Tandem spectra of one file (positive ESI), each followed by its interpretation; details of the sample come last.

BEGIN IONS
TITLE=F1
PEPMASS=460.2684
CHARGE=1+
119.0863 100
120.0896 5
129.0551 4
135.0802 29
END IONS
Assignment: Small ions: 119.0863 C9H11+. Formula: undetermined. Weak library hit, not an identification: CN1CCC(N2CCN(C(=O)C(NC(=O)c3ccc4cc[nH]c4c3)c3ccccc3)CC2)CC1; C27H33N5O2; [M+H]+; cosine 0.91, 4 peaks. Retention 854 s. Energy setting: 30.

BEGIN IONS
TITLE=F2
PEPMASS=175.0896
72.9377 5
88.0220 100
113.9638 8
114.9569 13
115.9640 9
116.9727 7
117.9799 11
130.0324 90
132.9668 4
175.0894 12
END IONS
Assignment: Ion C7H15N2OS+, likely [M+H]+ of C7H14N2OS; structure open. Estimated probability 0.88. Retention 849 s. Energy setting: 30.
Structure candidates for C7H14N2OS [M+H]+, most likely first: N,N-dimethylmorpholine-4-carbothioamide, CN(C)C(=S)N1CCOCC1 (0.36); not listed (0.64)
Peak formulas, by exact mass: 175.0894 C7H15N2OS+ precursor; 130.0324 C5H8NOS+; 88.0220 C3H6NS+

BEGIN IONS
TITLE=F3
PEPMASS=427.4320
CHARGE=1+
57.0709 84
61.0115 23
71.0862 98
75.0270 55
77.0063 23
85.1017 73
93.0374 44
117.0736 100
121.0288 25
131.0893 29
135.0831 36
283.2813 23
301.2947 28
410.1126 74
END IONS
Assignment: Small ions: 85.1017 C6H13+, 71.0862 C5H11+. Formula: undetermined. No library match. Retention 855 s. Energy setting: 30.

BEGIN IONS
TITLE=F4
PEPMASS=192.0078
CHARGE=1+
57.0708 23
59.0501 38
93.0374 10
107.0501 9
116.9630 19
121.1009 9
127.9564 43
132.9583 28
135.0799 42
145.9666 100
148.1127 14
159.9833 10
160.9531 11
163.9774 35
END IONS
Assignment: Likely inorganic or metal-containing ion. Estimated probability 0.80. Retention 849 s. Energy setting: 30.

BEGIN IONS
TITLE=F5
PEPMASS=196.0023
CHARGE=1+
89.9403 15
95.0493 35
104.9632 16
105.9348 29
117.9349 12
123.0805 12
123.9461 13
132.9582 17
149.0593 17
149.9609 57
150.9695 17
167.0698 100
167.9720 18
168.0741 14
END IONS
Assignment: Likely inorganic or metal-containing ion. Estimated probability 0.80. Retention 852 s. Energy setting: 30.

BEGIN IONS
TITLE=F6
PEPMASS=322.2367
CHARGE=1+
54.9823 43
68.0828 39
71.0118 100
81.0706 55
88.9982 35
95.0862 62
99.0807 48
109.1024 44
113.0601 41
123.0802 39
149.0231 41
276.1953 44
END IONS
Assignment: Ion formula C19H32NO3+; adduct and structure open. Estimated probability 0.94. Retention 849 s. Energy setting: 30.
Peak formulas, by exact mass: 149.0231 C8H5O3+; 123.0802 C8H11O+; 113.0601 C6H9O2+; 109.1024 C8H13+; 99.0807 C6H11O+; 95.0862 C7H11+; 81.0706 C6H9+

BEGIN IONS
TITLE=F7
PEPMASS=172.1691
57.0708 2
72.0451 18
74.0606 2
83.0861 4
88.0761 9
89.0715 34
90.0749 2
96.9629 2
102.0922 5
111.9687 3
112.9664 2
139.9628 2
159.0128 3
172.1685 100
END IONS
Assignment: Small ions: 102.0922 C5H12NO+, 88.0761 C4H10NO+, 83.0861 C6H11+, 74.0606 C3H8NO+, 72.0451 C3H6NO+. Formula: undetermined. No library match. Retention 850 s. Energy setting: 30.

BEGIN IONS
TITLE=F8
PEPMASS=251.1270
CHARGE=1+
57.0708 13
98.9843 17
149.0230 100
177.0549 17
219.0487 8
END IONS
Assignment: Ion C14H19O4+, likely [M+H]+ of C14H18O4; structure open. Likely class: Benzene and substituted derivatives. Estimated probability 0.98. Retention 852 s. Energy setting: 30.
Structure candidates for C14H18O4 [M+H]+, most likely first: 2-O-butyl 1-O-ethyl benzene-1,2-dicarboxylate, CCCCOC(=O)c1ccccc1C(=O)OCC (0.07); 1-O-ethyl 2-O-(2-methylpropyl) benzene-1,2-dicarboxylate, CCOC(=O)c1ccccc1C(=O)OCC(C)C (0.04); not listed (0.89)
Peak formulas, by exact mass: 177.0549 C10H9O3+; 149.0230 C8H5O3+; 57.0708 C4H9+

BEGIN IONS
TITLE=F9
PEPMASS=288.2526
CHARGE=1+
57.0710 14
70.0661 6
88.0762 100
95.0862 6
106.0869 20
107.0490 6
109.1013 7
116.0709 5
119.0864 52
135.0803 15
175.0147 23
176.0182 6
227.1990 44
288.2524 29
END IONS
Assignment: [M+H]+ of C16H33NO3; a weak lead is Lauryl diethanolamide, CCCCCCCCCCCC(=O)N(CCO)CCO or something close to it. Likely class: Fatty Acyls. Estimated probability 0.58. Retention 858 s. Energy setting: 30.
Structure candidates for C16H33NO3 [M+H]+, most likely first: Lauryl diethanolamide, CCCCCCCCCCCC(=O)N(CCO)CCO (0.58); not listed (0.42)
Peak formulas, by exact mass: 288.2524 C16H34NO3+ precursor; 135.0803 C9H11O+; 119.0864 C9H11+; 116.0709 C5H10NO2+; 109.1013 C8H13+; 107.0490 C7H7O+; 106.0869 C4H12NO2+; 95.0862 C7H11+; 88.0762 C4H10NO+; 70.0661 C4H8N+; 57.0710 C4H9+

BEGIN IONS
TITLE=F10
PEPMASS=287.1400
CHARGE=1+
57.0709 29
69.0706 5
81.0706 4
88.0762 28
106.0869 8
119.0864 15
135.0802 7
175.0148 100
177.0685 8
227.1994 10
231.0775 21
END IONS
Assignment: Ion formula C14H24O4P+; adduct and structure open. This ion alone may not settle the call. Retention 859 s. Energy setting: 30.

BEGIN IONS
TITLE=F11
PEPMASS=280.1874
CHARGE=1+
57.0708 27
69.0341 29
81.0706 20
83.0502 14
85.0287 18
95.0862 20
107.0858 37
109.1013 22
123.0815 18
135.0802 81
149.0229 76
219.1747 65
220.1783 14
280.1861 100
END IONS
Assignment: Small ions: 109.1013 C8H13+, 95.0862 C7H11+, 85.0287 C4H5O2+, 81.0706 C6H9+, 69.0341 C4H5O+. Formula: undetermined. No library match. Retention 854 s. Energy setting: 30.

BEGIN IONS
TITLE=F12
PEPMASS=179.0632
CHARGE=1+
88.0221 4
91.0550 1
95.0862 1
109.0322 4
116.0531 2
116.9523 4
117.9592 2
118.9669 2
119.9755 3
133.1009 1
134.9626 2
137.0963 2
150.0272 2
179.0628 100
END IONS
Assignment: Small ions: 91.0550 C7H7+. Possible markers: 91.0550 (benzyl or tropylium). Formula: undetermined. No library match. Retention 853 s. Energy setting: 30.

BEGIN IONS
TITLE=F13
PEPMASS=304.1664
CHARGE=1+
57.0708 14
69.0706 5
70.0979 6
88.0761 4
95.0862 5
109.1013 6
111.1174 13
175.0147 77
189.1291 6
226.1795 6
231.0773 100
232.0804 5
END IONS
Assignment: Ion C14H27NO4P+, likely [M+NH4]+ of C14H23O4P; structure open. Retention 859 s. Energy setting: 30.

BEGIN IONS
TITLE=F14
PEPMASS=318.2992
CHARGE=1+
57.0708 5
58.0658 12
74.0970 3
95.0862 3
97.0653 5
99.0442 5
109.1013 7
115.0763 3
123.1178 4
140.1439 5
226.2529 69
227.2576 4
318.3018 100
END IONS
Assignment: Ion formula probably C18H40NO3+. This spectrum alone may not be enough to confirm it. Estimated probability 0.83. Retention 850 s. Energy setting: 30.
Peak formulas, by exact mass: 318.3018 C18H40NO3+ precursor; 226.2529 C15H32N+; 140.1439 C9H18N+; 123.1178 C9H15+; 115.0763 C6H11O2+; 109.1013 C8H13+; 99.0442 C5H7O2+; 97.0653 C6H9O+; 95.0862 C7H11+; 74.0970 C4H12N+; 58.0658 C3H8N+; 57.0708 C4H9+

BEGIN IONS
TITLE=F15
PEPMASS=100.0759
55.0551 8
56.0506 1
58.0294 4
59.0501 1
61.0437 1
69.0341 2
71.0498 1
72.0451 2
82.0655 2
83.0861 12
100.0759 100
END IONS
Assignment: Ion formula probably C5H10NO+. Estimated probability 0.85. Retention 861 s. Energy setting: 30.
Peak formulas, by exact mass: 100.0759 C5H10NO+ precursor; 82.0655 C5H8N+; 72.0451 C3H6NO+; 71.0498 C4H7O+; 69.0341 C4H5O+; 59.0501 C3H7O+; 58.0294 C2H4NO+; 56.0506 C3H6N+; 55.0551 C4H7+

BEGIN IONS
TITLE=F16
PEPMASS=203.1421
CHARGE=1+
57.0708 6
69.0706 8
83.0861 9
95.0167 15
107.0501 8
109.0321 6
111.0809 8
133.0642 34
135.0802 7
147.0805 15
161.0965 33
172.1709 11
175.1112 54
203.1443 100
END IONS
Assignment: Ion formula probably C14H19O+. Estimated probability 0.81. Retention 852 s. Energy setting: 30.
Peak formulas, by exact mass: 203.1443 C14H19O+ precursor; 161.0965 C11H13O+; 147.0805 C10H11O+; 135.0802 C9H11O+; 133.0642 C9H9O+; 111.0809 C7H11O+; 107.0501 C7H7O+; 83.0861 C6H11+; 69.0706 C5H9+; 57.0708 C4H9+

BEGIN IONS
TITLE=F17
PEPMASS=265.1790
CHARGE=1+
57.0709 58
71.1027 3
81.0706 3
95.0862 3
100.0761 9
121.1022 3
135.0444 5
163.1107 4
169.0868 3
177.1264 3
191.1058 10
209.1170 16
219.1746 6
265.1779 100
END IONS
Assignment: Losses from the precursor: CH2O2 to 219.1746, C4H8 to 209.1170. Small ions: 169.0868 C9H13O3+, 100.0761 C5H10NO+, 95.0862 C7H11+, 81.0706 C6H9+. Formula: undetermined. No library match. Retention 851 s. Energy setting: 30.

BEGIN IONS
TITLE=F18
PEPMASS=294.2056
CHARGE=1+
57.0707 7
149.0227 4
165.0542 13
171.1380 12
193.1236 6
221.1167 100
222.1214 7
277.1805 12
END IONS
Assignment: Ion formula C17H28NO3+; adduct and structure open. This ion alone may not settle the call. Retention 848 s. Energy setting: 30.

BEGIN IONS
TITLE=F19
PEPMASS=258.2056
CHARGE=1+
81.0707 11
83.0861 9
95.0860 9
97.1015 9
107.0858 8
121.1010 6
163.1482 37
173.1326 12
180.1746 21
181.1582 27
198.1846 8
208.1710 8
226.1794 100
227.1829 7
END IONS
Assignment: Ion C14H28NO3+, likely [M+H]+ of C14H27NO3; structure open. Retention 851 s. Energy setting: 30.

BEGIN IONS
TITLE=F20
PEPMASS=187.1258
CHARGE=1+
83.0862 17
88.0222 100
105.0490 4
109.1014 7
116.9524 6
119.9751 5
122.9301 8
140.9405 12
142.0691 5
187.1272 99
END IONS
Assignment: [M+H]+ of C9H18N2S; best candidate, uncertain: 3-cyclohexyl-1,1-dimethylthiourea, CN(C)C(=S)NC1CCCCC1. Estimated probability 0.62. Retention 857 s. Energy setting: 30.
Structure candidates for C9H18N2S [M+H]+, most likely first: 3-cyclohexyl-1,1-dimethylthiourea, CN(C)C(=S)NC1CCCCC1 (0.62); not listed (0.38)
Peak formulas, by exact mass: 187.1272 C9H19N2S+ precursor; 142.0691 C7H12NS+; 109.1014 C8H13+; 105.0490 C3H9N2S+; 88.0222 C3H6NS+; 83.0862 C6H11+

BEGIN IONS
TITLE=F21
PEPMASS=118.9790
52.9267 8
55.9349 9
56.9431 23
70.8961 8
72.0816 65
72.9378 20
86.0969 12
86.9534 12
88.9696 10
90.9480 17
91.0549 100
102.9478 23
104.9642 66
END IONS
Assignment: Likely inorganic or metal-containing ion. A better scan would help confirm this. Estimated probability 0.78. Retention 858 s. Energy setting: 30.

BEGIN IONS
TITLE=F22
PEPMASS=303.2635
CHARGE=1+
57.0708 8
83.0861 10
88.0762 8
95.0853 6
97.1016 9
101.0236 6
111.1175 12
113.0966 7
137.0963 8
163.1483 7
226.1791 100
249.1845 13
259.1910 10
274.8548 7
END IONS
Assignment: Small ions: 113.0966 C7H13O+, 111.1175 C8H15+, 101.0236 C4H5O3+, 97.1016 C7H13+, 95.0853 C7H11+, 88.0762 C4H10NO+, 83.0861 C6H11+. Formula: undetermined. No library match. Retention 852 s. Energy setting: 30.

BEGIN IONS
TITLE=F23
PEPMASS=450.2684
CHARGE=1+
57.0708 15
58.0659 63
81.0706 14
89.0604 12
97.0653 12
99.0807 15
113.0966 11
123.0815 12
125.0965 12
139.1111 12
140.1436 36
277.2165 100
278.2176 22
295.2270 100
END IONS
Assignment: Small ions: 140.1436 C9H18N+, 125.0965 C8H13O+, 113.0966 C7H13O+, 99.0807 C6H11O+, 97.0653 C6H9O+, 89.0604 C4H9O2+, 81.0706 C6H9+. Formula: undetermined. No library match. Retention 850 s. Energy setting: 30.

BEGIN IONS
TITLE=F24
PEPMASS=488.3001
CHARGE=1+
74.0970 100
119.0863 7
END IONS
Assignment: Ion formula probably C28H42NO6+. A better scan would help confirm this. Estimated probability 0.79. Retention 855 s. Energy setting: 30.
Peak formulas, by exact mass: 119.0863 C9H11+; 74.0970 C4H12N+

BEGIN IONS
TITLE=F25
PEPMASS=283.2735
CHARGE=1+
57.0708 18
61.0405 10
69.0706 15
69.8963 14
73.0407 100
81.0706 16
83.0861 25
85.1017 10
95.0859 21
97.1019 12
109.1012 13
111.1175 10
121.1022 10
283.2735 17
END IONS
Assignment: Ion C17H35N2O+, likely [M+H]+ of C17H34N2O; structure open. Estimated probability 0.80. Retention 854 s. Energy setting: 30.
Structure candidates for C17H34N2O [M+H]+, most likely first: [(Z)-hexadec-7-enyl]urea, CCCCCCCCC=CCCCCCCNC(N)=O (0.46); not listed (0.54)
Peak formulas, by exact mass: 283.2735 C17H35N2O+ precursor; 121.1022 C9H13+; 111.1175 C8H15+; 109.1012 C8H13+; 97.1019 C7H13+; 95.0859 C7H11+; 85.1017 C6H13+; 83.0861 C6H11+; 81.0706 C6H9+; 73.0407 C2H5N2O+; 69.0706 C5H9+; 57.0708 C4H9+

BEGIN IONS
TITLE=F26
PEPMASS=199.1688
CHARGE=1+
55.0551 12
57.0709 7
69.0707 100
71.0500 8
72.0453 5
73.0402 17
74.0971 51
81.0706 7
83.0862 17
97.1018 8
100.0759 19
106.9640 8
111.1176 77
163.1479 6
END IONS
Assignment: Ion C12H23O2+, likely [M+H]+ of C12H22O2; structure open. Estimated probability 0.87. Retention 853 s. Energy setting: 30.
Peak formulas, by exact mass: 163.1479 C12H19+; 111.1176 C8H15+; 97.1018 C7H13+; 83.0862 C6H11+; 81.0706 C6H9+; 71.0500 C4H7O+; 69.0707 C5H9+; 57.0709 C4H9+; 55.0551 C4H7+

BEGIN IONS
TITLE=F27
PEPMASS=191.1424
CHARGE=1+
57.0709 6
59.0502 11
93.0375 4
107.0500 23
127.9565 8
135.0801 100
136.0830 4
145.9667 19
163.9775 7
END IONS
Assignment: Ion C13H19O+, likely [M+H]+ of C13H18O; structure open. Estimated probability 0.78. Retention 851 s. Energy setting: 30.
Peak formulas, by exact mass: 135.0801 C9H11O+; 107.0500 C7H7O+; 59.0502 C3H7O+; 57.0709 C4H9+

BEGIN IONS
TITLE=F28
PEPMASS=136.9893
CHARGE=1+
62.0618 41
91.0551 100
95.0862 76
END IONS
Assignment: Likely iron adduct ion: FeC2H9O3+. A better scan would help confirm this. Estimated probability 0.94. Retention 859 s. Energy setting: 30.

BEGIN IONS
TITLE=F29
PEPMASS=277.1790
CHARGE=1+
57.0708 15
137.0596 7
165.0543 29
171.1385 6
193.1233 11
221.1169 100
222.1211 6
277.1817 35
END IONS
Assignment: Ion C17H25O3+, likely [M+H]+ of C17H24O3; structure open. Retention 849 s. Energy setting: 30.

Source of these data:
Organism or sample type: Homo sapiens
Instrument: Agilent 6545 QTOF
Extract: 80% methanol
Material: breast cancer cells
Genotype: KDM2B knockdown (shKDM2B)
Strain: MDA-MB-231
Run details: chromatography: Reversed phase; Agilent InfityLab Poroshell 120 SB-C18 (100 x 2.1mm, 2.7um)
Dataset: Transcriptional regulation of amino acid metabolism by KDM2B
